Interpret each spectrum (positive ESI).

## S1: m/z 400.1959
[117.0548,100%] <C5H9O3+>
[215.1670,56%] <C15H21N+•>
[103.0391,41%] <C4H7O3+>
[365.1594,38%] <C19H25O7+ (H2O + NH3 lost)>
[285.1885,35%]
[347.1488,27%] <C19H23O6+ (2 H2O + NH3 lost)>
[200.1435,27%] <C14H18N+>
[319.1537,25%] <C18H23O5+ (CH7NO3 lost)>
[347.1861,21%]
[89.0599,21%] <C4H9O2+>
[301.1435,21%] <C18H21O4+ (CH9NO4 lost)>
[267.1780,21%]
[87.0443,18%] <C4H7O2+>
[225.1676,16%]
[302.2145,16%]
[337.1648,16%] <C18H25O6+ (CH5NO2 lost)>
[383.1722,16%]
[133.0862,14%] <C6H13O3+>
[214.1594,13%] <C15H20N+ (C4H10O8 lost)>
[329.1381,12%] <C19H21O5+ (H9NO3 lost)>
[365.1976,12%]
[98.9842,12%]
[95.0857,11%] <C7H11+>
[305.1377,11%]
[273.1487,10%] <C17H21O3+ (C2H9NO5 lost)>
[161.0810,10%] <C7H13O4+>
[351.1441,10%] <C18H23O7+ (CH7NO lost)>
[81.0701,9%] <C6H9+>
Assignment: Ion formula C19H30NO8+; adduct and structure open. A better scan would help confirm this. Elutes at 5.7 min.

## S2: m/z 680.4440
[89.0600,100%] <C4H9O2+>
[133.0862,80%] <C6H13O3+>
[525.2060,76%]
[524.2015,26%]
[87.0447,10%] <C4H7O2+>
[99.0806,9%] <C6H11O+>
[99.0443,9%] <C5H7O2+>
[145.1015,8%] <C11H13+>
[177.1129,8%] <C8H17O4+>
[151.0757,6%] <C9H11O2+>
[271.1086,6%]
[119.0858,6%] <C9H11+>
[594.2081,6%]
[586.2894,6%]
[81.0702,5%] <C6H9+>
[201.1261,5%]
[107.0855,5%] <C8H11+>
[84.0318,5%]
Assignment: Tentative composition C30H66NO15+. Likely class: Organooxygen compounds. Elutes at 5.7 min.
Possible structures for C30H62O15 [M+NH4]+ (probability): 10% OCCOCCOCCOCCOCCOCCOCCCCOCCOCCOCCOCCOCCOCCOCCO; 4% CCC(COCCOCCOCCOCCO)(COCCOCCOCCOCCO)COCCOCCOCCOCCO (in silico); 86% none of these

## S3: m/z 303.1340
[257.1291,100%] <C15H17N2O2+ (CH2O2 lost)>
[243.1593,48%]
[303.1311,19%] <precursor>
[121.0650,19%] <C8H9O+ (C8H10N2O3 lost)>
[229.1348,17%] <C14H17N2O+ (C2H2O3 lost)>
[285.1226,16%]
[271.1444,14%]
[267.1596,14%]
[256.1208,12%] <C15H16N2O2+•>
[225.1480,10%]
[207.1386,10%] <C13H19O2+ (C3N2O2 lost)>
[139.1120,10%] <C9H15O+ (C7H4N2O3 lost)>
[107.0857,9%] <C8H11+ (C8H8N2O4 lost)>
[121.1013,9%] <C9H13+ (C7H6N2O4 lost)>
[268.1626,9%]
[123.0807,8%] <C8H11O+ (C8H8N2O3 lost)>
[250.1527,6%]
[83.0494,6%] <C5H7O+>
[204.1470,5%]
[167.1067,5%] <C10H15O2+ (C6H4N2O2 lost)>
[257.1528,5%]
[95.0856,5%] <C7H11+>
[93.0700,5%] <C7H9+>
[125.0962,5%] <C8H13O+ (C8H6N2O3 lost)>
[151.1122,5%] <C10H15O+ (C6H4N2O3 lost)>
[83.0858,5%] <C6H11+>
[285.1516,5%]
[212.1015,5%]
Assignment: Likely formula C16H18N2O4 ([M+H]+, ion C16H19N2O4+). Elutes at 5.8 min.

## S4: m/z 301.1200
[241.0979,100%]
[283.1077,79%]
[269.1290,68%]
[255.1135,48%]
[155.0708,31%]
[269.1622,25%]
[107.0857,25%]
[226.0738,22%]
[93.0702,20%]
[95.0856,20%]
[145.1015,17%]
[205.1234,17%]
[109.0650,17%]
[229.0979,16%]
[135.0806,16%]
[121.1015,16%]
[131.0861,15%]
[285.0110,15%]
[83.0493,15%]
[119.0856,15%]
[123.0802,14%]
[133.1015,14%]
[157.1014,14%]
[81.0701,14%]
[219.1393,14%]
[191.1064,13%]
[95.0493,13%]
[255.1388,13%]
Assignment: Tentative composition C19H18NaO2+. Another ion of the same compound would help confirm this. Elutes at 5.8 min.

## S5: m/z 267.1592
[249.1125,100%]
[207.1018,30%] <C12H15O3+ (C3H8O lost)>
[165.0913,22%] <C10H13O2+ (C5H10O2 lost)>
[189.0914,19%] <C12H13O2+ (C3H10O2 lost)>
[221.1174,18%] <C13H17O3+ (C2H6O lost)>
[249.1489,18%] <C15H21O3+ (H2O lost)>
[267.1587,18%] <precursor>
[161.0965,17%] <C11H13O+ (C4H10O3 lost)>
[231.1015,17%]
[193.0498,16%]
[203.1069,16%] <C13H15O2+ (C2H8O2 lost)>
[225.1122,16%] <C12H17O4+ (C3H6 lost)>
[107.0857,15%] <C8H11+ (C7H12O4 lost)>
[109.0650,14%] <C7H9O+ (C8H14O3 lost)>
[165.0549,14%] <C9H9O3+ (C6H14O lost)>
[231.1376,13%] <C15H19O2+ (2 H2O lost)>
[119.0857,12%] <C9H11+ (C6H12O4 lost)>
[147.0807,12%] <C10H11O+ (C5H12O3 lost)>
[203.1434,12%] <C14H19O+ (CH2O2 + H2O lost)>
[95.0857,11%] <C7H11+ (C8H12O4 lost)>
[125.0963,11%] <C8H13O+ (C7H10O3 lost)>
[151.0757,10%] <C9H11O2+ (C6H12O2 lost)>
[123.0805,10%] <C8H11O+ (C7H12O3 lost)>
[175.1122,10%] <C12H15O+ (C3H8O3 lost)>
[221.1526,10%]
[133.1012,10%] <C10H13+ (C5H10O4 lost)>
[193.0859,10%] <C11H13O3+ (C4H10O lost)>
[81.0701,10%] <C6H9+ (C9H14O4 lost)>
Assignment: Ion formula C15H23O4+; adduct and structure open. Elutes at 5.8 min.

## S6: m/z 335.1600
[285.1233,100%] <C16H17N2O3+ (CH6O2 lost)>
[257.1278,51%] <C15H17N2O2+ (C2H6O3 lost)>
[303.1342,44%] <C16H19N2O4+ (CH4O lost)>
[317.1391,34%]
[271.1337,31%]
[317.1757,28%]
[289.1455,27%]
[119.0856,20%] <C9H11+>
[243.1389,20%] <C16H19O2+ (CH4N2O3 lost)>
[299.1647,20%]
[271.1691,18%]
[299.1284,18%]
[157.1012,17%] <C12H13+ (C5H10N2O5 lost)>
[84.0810,17%] <C5H10N+>
[107.0857,16%] <C8H11+>
[145.1013,16%] <C11H13+ (C6H10N2O5 lost)>
[133.1015,16%] <C10H13+>
[93.0701,16%] <C7H9+>
[95.0492,16%] <C6H7O+>
[229.1239,15%]
[171.1167,15%] <C13H15+ (C4H8N2O5 lost)>
[109.0648,15%] <C7H9O+>
[159.1172,15%] <C12H15+ (C5H8N2O5 lost)>
[135.0802,14%] <C9H11O+>
[95.0857,14%] <C7H11+>
[197.1331,14%] <C15H17+ (C2H6N2O5 lost)>
[175.1122,14%] <C12H15O+ (C5H8N2O4 lost)>
[161.0960,14%] <C11H13O+ (C6H10N2O4 lost)>
Assignment: Likely formula C17H22N2O5 ([M+H]+, ion C17H23N2O5+). A better scan would help confirm this. Elutes at 5.9 min.

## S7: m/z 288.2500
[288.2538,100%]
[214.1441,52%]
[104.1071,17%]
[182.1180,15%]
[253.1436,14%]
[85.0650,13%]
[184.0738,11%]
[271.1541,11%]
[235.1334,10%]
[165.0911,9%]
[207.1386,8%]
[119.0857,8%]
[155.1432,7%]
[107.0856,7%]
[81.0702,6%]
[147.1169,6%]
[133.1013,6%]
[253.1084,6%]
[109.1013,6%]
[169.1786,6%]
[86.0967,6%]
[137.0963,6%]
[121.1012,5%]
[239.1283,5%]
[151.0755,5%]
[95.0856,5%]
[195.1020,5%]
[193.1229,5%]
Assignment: Small ions: 86.0967 C5H12N+, 85.0650 C5H9O+, 81.0702 C6H9+. Elutes at 6.0 min.

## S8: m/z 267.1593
[249.1131,100%]
[250.1440,30%]
[249.1497,23%] <C15H21O3+ (H2O lost)>
[221.1174,20%] <C13H17O3+ (C2H6O lost)>
[267.1602,19%] <precursor>
[193.0497,18%]
[203.1069,16%] <C13H15O2+ (C2H8O2 lost)>
[161.0963,16%] <C11H13O+ (C4H10O3 lost)>
[193.0863,15%] <C11H13O3+ (C4H10O lost)>
[231.1381,15%] <C15H19O2+ (2 H2O lost)>
[207.1016,15%] <C12H15O3+ (C3H8O lost)>
[231.1022,15%]
[133.1013,14%] <C10H13+ (C5H10O4 lost)>
[189.0913,14%] <C12H13O2+ (C3H10O2 lost)>
[119.0856,13%] <C9H11+ (C6H12O4 lost)>
[165.0549,13%] <C9H9O3+ (C6H14O lost)>
[107.0857,13%] <C8H11+ (C7H12O4 lost)>
[151.0755,12%] <C9H11O2+ (C6H12O2 lost)>
[203.1434,12%] <C14H19O+ (CH2O2 + H2O lost)>
[123.0805,12%] <C8H11O+ (C7H12O3 lost)>
[175.1120,11%] <C12H15O+ (C3H8O3 lost)>
[165.0912,11%] <C10H13O2+ (C5H10O2 lost)>
[147.0805,10%] <C10H11O+ (C5H12O3 lost)>
[121.1013,10%] <C9H13+ (C6H10O4 lost)>
[189.1272,10%] <C13H17O+ (C2H6O3 lost)>
[137.0598,10%] <C8H9O2+ (C7H14O2 lost)>
[147.1167,10%] <C11H15+ (C4H8O4 lost)>
[81.0701,9%] <C6H9+ (C9H14O4 lost)>
Assignment: Ion formula C15H23O4+; adduct and structure open. Elutes at 6.0 min.

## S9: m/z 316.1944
[161.1328,100%] <C12H17+ (C4H13NO3S lost)>
[221.1541,48%] <C14H21O2+ (C2H9NOS lost)>
[119.0858,34%] <C9H11+ (C7H19NO3S lost)>
[105.0701,25%] <C8H9+>
[133.1014,19%] <C10H13+ (C6H17NO3S lost)>
[203.1435,19%] <C14H19O+ (C2H11NO2S lost)>
[91.0544,16%] <C7H7+>
[175.1485,15%] <C13H19+ (C3H11NO3S lost)>
[298.1840,13%] <C16H28NO2S+ (H2O lost)>
[281.1606,12%]
[147.0807,12%] <C10H11O+ (C6H19NO2S lost)>
[147.1170,12%] <C11H15+ (C5H15NO3S lost)>
[159.1171,10%] <C12H15+ (C4H15NO3S lost)>
[121.1013,9%] <C9H13+ (C7H17NO3S lost)>
[93.0700,9%] <C7H9+>
[107.0493,9%] <C7H7O+>
[165.0913,9%] <C10H13O2+ (C6H17NOS lost)>
[79.0545,9%] <C6H7+>
[109.1014,9%] <C8H13+>
[107.0857,8%] <C8H11+>
[95.0857,8%] <C7H11+>
[81.0702,7%] <C6H9+>
[179.1067,7%] <C11H15O2+ (C5H15NOS lost)>
[161.0967,7%] <C11H13O+ (C5H17NO2S lost)>
[136.0759,6%]
[137.0599,5%] <C8H9O2+ (C8H21NOS lost)>
[178.0862,5%]
[151.0757,5%] <C9H11O2+ (C7H19NOS lost)>
Assignment: Tentative composition C16H30NO3S+. A better scan would help confirm this. Elutes at 6.0 min.

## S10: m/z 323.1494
[323.1482,100%] <precursor>
[305.1746,44%]
[305.1382,37%] <C17H21O5+ (H2O lost)>
[259.1330,32%] <C16H19O3+ (CH2O2 + H2O lost)>
[151.0756,31%] <C9H11O2+ (C8H12O4 lost)>
[287.1642,30%]
[277.1439,28%] <C16H21O4+ (CH2O2 lost)>
[250.1570,28%] <C15H22O3+•>
[119.0857,25%] <C9H11+>
[109.0650,25%] <C7H9O+>
[217.1229,25%] <C14H17O2+ (C3H6O4 lost)>
[171.1172,24%] <C13H15+ (C4H8O6 lost)>
[107.0855,24%] <C8H11+>
[99.0442,23%] <C5H7O2+>
[133.1014,23%] <C10H13+ (C7H10O6 lost)>
[231.1379,22%] <C15H19O2+ (C2H4O4 lost)>
[95.0856,22%] <C7H11+>
[123.0807,21%] <C8H11O+>
[95.0493,21%] <C6H7O+>
[93.0700,21%] <C7H9+>
[157.1013,21%] <C12H13+ (C5H10O6 lost)>
[189.1274,21%] <C13H17O+ (C4H6O5 lost)>
[161.0962,20%] <C11H13O+ (C6H10O5 lost)>
[145.1012,20%] <C11H13+ (C6H10O6 lost)>
[187.1119,20%] <C13H15O+ (C4H8O5 lost)>
[81.0701,20%] <C6H9+>
[175.1122,20%] <C12H15O+ (C5H8O5 lost)>
[245.1166,20%] <C15H17O3+ (C2H6O3 lost)>
Assignment: Likely formula C17H22O6 ([M+H]+, ion C17H23O6+). Elutes at 6.0 min.

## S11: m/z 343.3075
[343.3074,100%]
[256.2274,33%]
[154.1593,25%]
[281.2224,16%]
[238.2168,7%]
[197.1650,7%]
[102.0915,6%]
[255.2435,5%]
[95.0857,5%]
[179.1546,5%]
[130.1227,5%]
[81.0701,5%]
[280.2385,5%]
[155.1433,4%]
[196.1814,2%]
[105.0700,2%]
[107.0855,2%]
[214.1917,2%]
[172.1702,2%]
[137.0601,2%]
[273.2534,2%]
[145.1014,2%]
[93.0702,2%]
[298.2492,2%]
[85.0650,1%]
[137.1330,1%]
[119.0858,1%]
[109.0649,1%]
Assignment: Candidate ion formulas, none certain: C18H39N4O2+ 0.19. Small ions: 172.1702 C10H22NO+, 154.1593 C10H20N+, 137.0601 C8H9O2+, 130.1227 C7H16NO+, 107.0855 C8H11+, 105.0700 C8H9+, 102.0915 C5H12NO+, 95.0857 C7H11+, 93.0702 C7H9+, 81.0701 C6H9+. Elutes at 6.1 min.

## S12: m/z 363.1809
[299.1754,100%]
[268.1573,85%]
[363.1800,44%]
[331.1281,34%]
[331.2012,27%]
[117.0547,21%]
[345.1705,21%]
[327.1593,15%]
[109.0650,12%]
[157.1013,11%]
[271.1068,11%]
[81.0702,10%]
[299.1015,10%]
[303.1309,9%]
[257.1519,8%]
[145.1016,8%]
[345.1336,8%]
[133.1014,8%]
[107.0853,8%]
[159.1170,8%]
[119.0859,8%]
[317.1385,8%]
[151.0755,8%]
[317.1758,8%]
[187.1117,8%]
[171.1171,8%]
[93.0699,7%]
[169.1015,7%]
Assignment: Ion formula C20H27O6+; adduct and structure open. Some main peaks are unassigned, so the spectrum may be mixed. Elutes at 6.1 min.

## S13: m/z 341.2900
[341.2917,100%] <precursor>
[154.1592,31%] <C10H20N+ (C8H17N3O2 lost)>
[254.2116,30%] <C15H28NO2+ (C3H9N3 lost)>
[279.2068,19%]
[83.0493,15%] <C5H7O+>
[197.1650,12%] <C11H21N2O+ (C7H16N2O lost)>
[100.0758,6%] <C5H10NO+>
[236.2011,4%] <C15H26NO+ (C3H11N3O lost)>
[253.2278,4%] <C15H29N2O+ (C3H8N2O lost)>
[225.1965,4%] <C13H25N2O+ (C5H12N2O lost)>
[95.0856,3%] <C7H11+>
[155.1432,3%] <C10H19O+ (C8H18N4O lost)>
[81.0701,2%] <C6H9+>
[271.2382,2%] <C15H31N2O2+ (C3H6N2 lost)>
[196.1812,1%] <C11H22N3+ (C7H15NO2 lost)>
[296.2333,1%] <C16H30N3O2+ (C2H7N lost)>
[179.1547,1%]
[180.1386,1%]
[137.1327,1%]
[198.1492,1%]
[278.2219,1%]
[101.0711,1%]
[82.0653,1%]
[172.1695,1%]
Assignment: Likely formula C18H36N4O2 ([M+H]+, ion C18H37N4O2+). Elutes at 6.1 min.

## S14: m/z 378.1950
[298.2377,100%] <C17H32NO3+ (SO3 lost)>
[280.2272,70%] <C17H30NO2+ (H2O4S lost)>
[238.2169,45%] <C15H28NO+ (C2H4O5S lost)>
[95.0856,43%] <C7H11+>
[81.0701,40%] <C6H9+>
[142.1229,36%]
[262.2167,33%]
[220.2064,25%] <C15H26N+ (C2H6O6S lost)>
[107.0857,25%] <C8H11+>
[121.1013,22%] <C9H13+>
[93.0700,21%] <C7H9+>
[109.1014,19%] <C8H13+>
[124.1122,18%]
[79.0545,18%] <C6H7+>
[133.1013,11%] <C10H13+>
[135.1168,10%] <C10H15+>
[147.1170,9%] <C11H15+>
[91.0543,9%] <C7H7+>
[119.0858,8%] <C9H11+>
[361.1651,8%]
[105.0701,8%] <C8H9+>
[203.1795,7%] <C15H23+ (C2H9NO6S lost)>
[125.0962,7%] <C8H13O+>
[378.1938,7%] <precursor>
[343.1549,6%]
[123.1171,5%] <C9H15+>
[161.1324,5%] <C12H17+>
[89.0599,4%] <C4H9O2+>
Assignment: Tentative composition C17H32NO6S+. Elutes at 6.2 min.

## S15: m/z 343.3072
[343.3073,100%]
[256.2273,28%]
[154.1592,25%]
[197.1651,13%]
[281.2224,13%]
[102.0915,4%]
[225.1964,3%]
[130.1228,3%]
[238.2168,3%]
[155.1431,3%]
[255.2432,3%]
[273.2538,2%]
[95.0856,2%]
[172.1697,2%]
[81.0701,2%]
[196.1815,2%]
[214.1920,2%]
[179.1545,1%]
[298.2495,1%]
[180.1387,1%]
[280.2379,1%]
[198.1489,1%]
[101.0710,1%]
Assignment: Candidate ion formulas, none certain: C18H39N4O2+ 0.36. Small ions: 172.1697 C10H22NO+, 154.1592 C10H20N+, 130.1228 C7H16NO+, 102.0915 C5H12NO+, 95.0856 C7H11+, 81.0701 C6H9+. Elutes at 6.2 min.

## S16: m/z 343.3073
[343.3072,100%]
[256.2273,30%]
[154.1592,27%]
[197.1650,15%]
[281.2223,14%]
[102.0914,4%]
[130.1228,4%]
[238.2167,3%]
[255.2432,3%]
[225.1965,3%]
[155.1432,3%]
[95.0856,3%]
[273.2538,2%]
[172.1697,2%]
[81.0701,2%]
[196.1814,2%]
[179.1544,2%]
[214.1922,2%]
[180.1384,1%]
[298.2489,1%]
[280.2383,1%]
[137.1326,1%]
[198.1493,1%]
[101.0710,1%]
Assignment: Candidate ion formulas, none certain: C18H39N4O2+ 0.39. Small ions: 172.1697 C10H22NO+, 154.1592 C10H20N+, 130.1228 C7H16NO+, 102.0914 C5H12NO+, 95.0856 C7H11+, 81.0701 C6H9+. Elutes at 6.3 min.

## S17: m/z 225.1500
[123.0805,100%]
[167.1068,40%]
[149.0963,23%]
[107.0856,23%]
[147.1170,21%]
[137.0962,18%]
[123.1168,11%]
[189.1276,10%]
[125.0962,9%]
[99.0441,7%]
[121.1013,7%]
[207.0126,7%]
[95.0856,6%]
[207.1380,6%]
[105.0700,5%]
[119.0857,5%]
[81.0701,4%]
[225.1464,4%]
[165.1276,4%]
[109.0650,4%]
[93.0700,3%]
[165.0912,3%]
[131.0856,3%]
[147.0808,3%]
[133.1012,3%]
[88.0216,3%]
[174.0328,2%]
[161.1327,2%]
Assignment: Small ions: 167.1068 C10H15O2+, 149.0963 C10H13O+, 147.1170 C11H15+, 137.0962 C9H13O+, 125.0962 C8H13O+, 123.1168 C9H15+, 123.0805 C8H11O+, 121.1013 C9H13+, 119.0857 C9H11+, 107.0856 C8H11+, 105.0700 C8H9+, 99.0441 C5H7O2+, 95.0856 C7H11+. Elutes at 6.3 min.

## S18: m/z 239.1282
[221.0602,100%]
[221.1175,43%] <C13H17O3+ (H2O lost)>
[125.0963,41%] <C8H13O+ (C5H6O3 lost)>
[179.1069,40%] <C11H15O2+ (C2H4O2 lost)>
[137.0963,39%] <C9H13O+ (C4H6O3 lost)>
[239.1280,37%] <precursor>
[85.0287,35%] <C4H5O2+ (C9H14O2 lost)>
[161.0964,32%] <C11H13O+ (C2H6O3 lost)>
[119.0857,26%] <C9H11+ (C4H8O4 lost)>
[107.0857,24%] <C8H11+ (C5H8O4 lost)>
[95.0856,23%] <C7H11+ (C6H8O4 lost)>
[133.1013,22%] <C10H13+ (C3H6O4 lost)>
[193.1226,21%] <C12H17O2+ (CH2O2 lost)>
[97.0650,19%] <C6H9O+ (C7H10O3 lost)>
[203.1068,19%] <C13H15O2+ (2 H2O lost)>
[139.0755,18%] <C8H11O2+ (C5H8O2 lost)>
[175.1121,18%] <C12H15O+ (CH2O2 + H2O lost)>
[123.0805,16%] <C8H11O+ (C5H8O3 lost)>
[147.0807,16%] <C10H11O+ (C3H8O3 lost)>
[153.0912,15%] <C9H13O2+ (C4H6O2 lost)>
[93.0700,14%] <C7H9+ (C6H10O4 lost)>
[105.0701,14%] <C8H9+ (C5H10O4 lost)>
[109.0650,14%] <C7H9O+ (C6H10O3 lost)>
[163.0757,13%] <C10H11O2+ (C3H8O2 lost)>
[121.0650,13%] <C8H9O+ (C5H10O3 lost)>
[151.1120,13%] <C10H15O+ (C3H4O3 lost)>
[135.0806,13%] <C9H11O+ (C4H8O3 lost)>
[121.1013,12%] <C9H13+ (C4H6O4 lost)>
Assignment: Likely formula C13H18O4 ([M+H]+, ion C13H19O4+). Elutes at 6.3 min.

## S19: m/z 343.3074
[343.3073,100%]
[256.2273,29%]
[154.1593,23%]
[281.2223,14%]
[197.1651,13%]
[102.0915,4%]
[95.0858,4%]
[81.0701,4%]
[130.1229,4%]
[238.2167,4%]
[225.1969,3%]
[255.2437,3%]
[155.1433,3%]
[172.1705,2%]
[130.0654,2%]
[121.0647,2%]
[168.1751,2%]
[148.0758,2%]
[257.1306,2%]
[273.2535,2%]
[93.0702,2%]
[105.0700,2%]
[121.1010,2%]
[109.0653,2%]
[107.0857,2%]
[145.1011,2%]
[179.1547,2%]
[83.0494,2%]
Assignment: Candidate ion formulas, none certain: C18H39N4O2+ 0.24. Small ions: 168.1751 C11H22N+, 154.1593 C10H20N+, 130.1229 C7H16NO+, 130.0654 C9H8N+, 121.1010 C9H13+, 121.0647 C8H9O+, 109.0653 C7H9O+, 107.0857 C8H11+, 105.0700 C8H9+, 102.0915 C5H12NO+, 95.0858 C7H11+, 93.0702 C7H9+, 83.0494 C5H7O+, 81.0701 C6H9+. Elutes at 6.4 min.

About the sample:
Source given for the study: environmental samples
Acquired on: Q Exactive
This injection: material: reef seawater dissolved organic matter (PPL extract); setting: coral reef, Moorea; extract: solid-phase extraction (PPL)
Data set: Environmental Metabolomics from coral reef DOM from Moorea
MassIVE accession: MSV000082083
